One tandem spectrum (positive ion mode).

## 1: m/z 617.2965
194.118:100 C11H16NO2+
315.172:26
301.119:13
195.119:12
285.122:11 C14H18N2NaO3+
180.101:6 C10H14NO2+
287.140:5
255.114:5
122.060:4 C7H8NO+
303.129:4
539.999:4
299.135:3
313.159:3
316.173:3
Identity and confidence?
Tentative composition C32H42N4NaO7+. This spectrum alone may not be enough to confirm it. tR 5.4 min.

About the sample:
Sample origin: Homo sapiens
Acquired on: maXis
Material: plasma
Study: S aureus infection biomarkers
